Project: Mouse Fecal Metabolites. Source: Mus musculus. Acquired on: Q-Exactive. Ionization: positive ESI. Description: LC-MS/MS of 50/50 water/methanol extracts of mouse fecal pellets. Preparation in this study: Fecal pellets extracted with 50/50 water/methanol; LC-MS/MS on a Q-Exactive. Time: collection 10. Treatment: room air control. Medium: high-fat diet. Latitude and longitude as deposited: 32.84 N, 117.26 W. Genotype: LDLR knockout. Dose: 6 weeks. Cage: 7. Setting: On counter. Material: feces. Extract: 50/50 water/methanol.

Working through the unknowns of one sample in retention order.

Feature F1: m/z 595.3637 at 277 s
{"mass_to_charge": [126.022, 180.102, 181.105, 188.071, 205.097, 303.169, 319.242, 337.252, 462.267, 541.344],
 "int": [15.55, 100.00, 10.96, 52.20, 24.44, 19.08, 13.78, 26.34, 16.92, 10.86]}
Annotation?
No formula scored well. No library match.

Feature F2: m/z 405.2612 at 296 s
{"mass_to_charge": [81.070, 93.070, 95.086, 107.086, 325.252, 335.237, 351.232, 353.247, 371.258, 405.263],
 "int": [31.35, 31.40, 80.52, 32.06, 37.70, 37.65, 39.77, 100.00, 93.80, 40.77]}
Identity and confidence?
Ion formula probably C24H37O5+. This scan alone may not settle the call.
Peak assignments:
- 405.263 = C24H37O5+ (precursor)
- 351.232 = C24H31O2+
- 325.252 = C23H33O+
- 107.086 = C8H11+
- 95.086 = C7H11+
- 93.070 = C7H9+
- 81.070 = C6H9+

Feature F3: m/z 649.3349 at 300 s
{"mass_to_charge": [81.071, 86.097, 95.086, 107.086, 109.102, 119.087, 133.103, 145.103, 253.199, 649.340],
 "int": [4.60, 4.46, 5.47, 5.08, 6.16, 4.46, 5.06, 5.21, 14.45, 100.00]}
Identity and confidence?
Fragments with one fitting formula: 109.102 C8H13+, 107.086 C8H11+, 95.086 C7H11+, 86.097 C5H12N+, 81.071 C6H9+. No formula scored well. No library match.
